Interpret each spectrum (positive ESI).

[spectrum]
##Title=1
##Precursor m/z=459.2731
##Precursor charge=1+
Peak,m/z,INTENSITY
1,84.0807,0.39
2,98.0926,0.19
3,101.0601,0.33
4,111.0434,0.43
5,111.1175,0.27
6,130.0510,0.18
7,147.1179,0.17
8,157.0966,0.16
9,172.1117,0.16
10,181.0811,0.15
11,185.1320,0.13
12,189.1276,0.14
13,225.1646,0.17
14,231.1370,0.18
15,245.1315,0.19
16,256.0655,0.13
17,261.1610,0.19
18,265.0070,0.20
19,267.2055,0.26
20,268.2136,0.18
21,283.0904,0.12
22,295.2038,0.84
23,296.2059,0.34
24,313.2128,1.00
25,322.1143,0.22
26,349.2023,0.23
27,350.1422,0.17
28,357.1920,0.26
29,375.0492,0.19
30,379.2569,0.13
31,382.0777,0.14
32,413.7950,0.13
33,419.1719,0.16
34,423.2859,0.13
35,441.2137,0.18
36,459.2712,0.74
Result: Small ions: 172.1117 C12H14N+, 157.0966 C7H13N2O2+, 84.0807 C5H10N+. Often a marker: 84.0807 (lysine or pipecolate immonium); isomers are possible. No confident formula. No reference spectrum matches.

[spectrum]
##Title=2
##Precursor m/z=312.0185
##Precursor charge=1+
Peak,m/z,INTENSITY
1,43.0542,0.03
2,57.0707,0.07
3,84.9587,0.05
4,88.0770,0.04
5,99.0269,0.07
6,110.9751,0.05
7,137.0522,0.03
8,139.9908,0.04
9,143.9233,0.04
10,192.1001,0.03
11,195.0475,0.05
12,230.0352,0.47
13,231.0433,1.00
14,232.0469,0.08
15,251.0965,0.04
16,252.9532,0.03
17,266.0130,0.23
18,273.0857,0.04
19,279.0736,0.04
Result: Tentatively 4`-Hydroxy Diclofenac, O=C(O)Cc1ccccc1Nc1c(Cl)cc(O)cc1Cl (C14H11Cl2NO3, [M+H]+). Likely class: Benzene and substituted derivatives.
Structure candidates for C14H11Cl2NO3 [M+H]+, most likely first: 4`-Hydroxy Diclofenac, O=C(O)Cc1ccccc1Nc1c(Cl)cc(O)cc1Cl, p=0.57; 5-Hydroxy Diclofenac, O=C(O)Cc1cc(O)ccc1Nc1c(Cl)cccc1Cl, p=0.14; 3'-hydroxydiclofenac, O=C(O)Cc1ccccc1Nc1c(Cl)ccc(O)c1Cl, p=0.08; something else, p=0.21
Peaks: 266.0130 = C13H10Cl2NO+; 231.0433 = C13H10ClNO+•; 57.0707 = C4H9+

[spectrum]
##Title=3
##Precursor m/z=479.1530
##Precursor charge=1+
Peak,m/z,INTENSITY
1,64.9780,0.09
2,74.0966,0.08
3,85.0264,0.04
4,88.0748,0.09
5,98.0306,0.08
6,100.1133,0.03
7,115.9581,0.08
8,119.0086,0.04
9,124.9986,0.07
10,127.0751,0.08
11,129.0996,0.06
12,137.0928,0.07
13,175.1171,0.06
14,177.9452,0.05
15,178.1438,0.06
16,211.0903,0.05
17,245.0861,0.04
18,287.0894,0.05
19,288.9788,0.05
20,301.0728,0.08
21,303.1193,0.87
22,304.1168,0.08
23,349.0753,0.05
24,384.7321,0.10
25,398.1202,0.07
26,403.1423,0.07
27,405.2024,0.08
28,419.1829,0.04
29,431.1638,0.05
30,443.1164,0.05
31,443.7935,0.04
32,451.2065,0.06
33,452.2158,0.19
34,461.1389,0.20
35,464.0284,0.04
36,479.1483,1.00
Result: Small ions: 127.0751 C7H11O2+, 74.0966 C4H12N+. No confident formula. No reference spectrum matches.

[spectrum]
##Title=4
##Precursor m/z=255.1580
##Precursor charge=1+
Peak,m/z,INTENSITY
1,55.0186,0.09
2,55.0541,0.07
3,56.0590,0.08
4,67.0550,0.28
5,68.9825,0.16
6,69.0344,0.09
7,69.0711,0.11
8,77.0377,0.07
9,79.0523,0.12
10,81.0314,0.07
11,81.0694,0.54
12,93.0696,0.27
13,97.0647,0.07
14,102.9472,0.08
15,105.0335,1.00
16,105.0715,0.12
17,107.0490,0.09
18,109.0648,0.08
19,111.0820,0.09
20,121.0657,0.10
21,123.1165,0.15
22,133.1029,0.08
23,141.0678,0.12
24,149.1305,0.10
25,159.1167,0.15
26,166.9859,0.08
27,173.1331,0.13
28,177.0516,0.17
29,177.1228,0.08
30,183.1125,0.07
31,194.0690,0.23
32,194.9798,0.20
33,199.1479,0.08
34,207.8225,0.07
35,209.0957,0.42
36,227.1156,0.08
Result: Mass differences fit C5H8O4 to 123.1165. Small ions: 123.1165 C9H15+, 109.0648 C7H9O+, 107.0490 C7H7O+, 97.0647 C6H9O+, 93.0696 C7H9+, 81.0694 C6H9+, 55.0541 C4H7+. No confident formula. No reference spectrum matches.

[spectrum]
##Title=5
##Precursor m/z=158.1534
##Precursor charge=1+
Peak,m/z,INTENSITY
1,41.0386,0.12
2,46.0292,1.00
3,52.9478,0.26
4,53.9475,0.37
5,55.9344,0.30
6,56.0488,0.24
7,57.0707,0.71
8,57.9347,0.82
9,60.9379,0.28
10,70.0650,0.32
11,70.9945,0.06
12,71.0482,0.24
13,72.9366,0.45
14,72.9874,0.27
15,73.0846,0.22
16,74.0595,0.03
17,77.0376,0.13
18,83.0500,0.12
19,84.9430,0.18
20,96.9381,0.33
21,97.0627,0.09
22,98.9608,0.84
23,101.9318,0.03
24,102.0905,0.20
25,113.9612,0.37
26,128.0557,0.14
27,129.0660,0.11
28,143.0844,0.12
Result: Mass differences fit C4H8 to 102.0905. Small ions: 70.0650 C4H8N+, 41.0386 C3H5+. Often a marker: 70.0650 (proline immonium); isomers are possible. No confident formula. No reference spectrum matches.

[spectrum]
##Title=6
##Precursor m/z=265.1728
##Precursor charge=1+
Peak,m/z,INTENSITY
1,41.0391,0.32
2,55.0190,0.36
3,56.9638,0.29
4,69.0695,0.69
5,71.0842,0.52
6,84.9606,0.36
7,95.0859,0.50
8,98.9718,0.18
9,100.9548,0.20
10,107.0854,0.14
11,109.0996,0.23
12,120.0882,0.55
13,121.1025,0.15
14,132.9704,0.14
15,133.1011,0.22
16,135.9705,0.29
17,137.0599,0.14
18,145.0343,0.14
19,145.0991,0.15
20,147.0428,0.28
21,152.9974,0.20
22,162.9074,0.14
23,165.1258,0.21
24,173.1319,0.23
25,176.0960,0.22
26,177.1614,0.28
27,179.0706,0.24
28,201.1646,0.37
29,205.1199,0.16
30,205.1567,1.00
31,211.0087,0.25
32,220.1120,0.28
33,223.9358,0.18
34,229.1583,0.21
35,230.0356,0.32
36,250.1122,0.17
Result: Small ions: 173.1319 C13H17+, 133.1011 C10H13+, 107.0854 C8H11+, 95.0859 C7H11+, 69.0695 C5H9+. No confident formula. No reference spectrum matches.

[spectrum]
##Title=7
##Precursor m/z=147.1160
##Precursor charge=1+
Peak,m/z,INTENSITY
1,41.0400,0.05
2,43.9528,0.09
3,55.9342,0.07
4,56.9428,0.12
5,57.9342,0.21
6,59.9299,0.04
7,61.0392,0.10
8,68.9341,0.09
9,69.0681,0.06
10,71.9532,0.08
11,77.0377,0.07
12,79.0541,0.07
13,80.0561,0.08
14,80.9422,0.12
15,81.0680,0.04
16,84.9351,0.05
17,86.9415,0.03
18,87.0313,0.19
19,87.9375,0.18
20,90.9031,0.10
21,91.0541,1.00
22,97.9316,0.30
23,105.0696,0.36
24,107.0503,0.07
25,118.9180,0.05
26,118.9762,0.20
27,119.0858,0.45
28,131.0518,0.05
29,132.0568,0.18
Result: Mass differences fit C3H6 to 105.0696, C4H8 to 91.0541. Small ions: 119.0858 C9H11+, 105.0696 C8H9+, 91.0541 C7H7+, 79.0541 C6H7+. Often a marker: 91.0541 (benzyl or tropylium); isomers are possible. No confident formula. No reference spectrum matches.

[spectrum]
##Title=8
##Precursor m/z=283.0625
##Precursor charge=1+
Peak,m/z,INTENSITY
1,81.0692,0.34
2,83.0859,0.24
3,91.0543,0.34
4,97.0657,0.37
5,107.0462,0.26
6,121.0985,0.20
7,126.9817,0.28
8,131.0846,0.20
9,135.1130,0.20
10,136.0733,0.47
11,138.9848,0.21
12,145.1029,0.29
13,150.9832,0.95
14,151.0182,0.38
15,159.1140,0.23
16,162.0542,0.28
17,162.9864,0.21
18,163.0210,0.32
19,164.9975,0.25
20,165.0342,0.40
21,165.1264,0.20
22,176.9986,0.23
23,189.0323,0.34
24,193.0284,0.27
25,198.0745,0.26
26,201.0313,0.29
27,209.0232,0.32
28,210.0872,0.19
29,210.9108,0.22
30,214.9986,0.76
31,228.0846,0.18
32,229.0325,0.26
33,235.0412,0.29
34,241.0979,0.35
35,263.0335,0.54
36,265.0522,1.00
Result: Mass differences fit H2O to 265.0522, C5H8 to 214.9986. Small ions: 91.0543 C7H7+, 83.0859 C6H11+. Often a marker: 91.0543 (benzyl or tropylium); isomers are possible. No confident formula. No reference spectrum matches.

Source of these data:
Sample origin: Homo sapiens
MS platform: 6545 Q-TOF LC/MS
Study: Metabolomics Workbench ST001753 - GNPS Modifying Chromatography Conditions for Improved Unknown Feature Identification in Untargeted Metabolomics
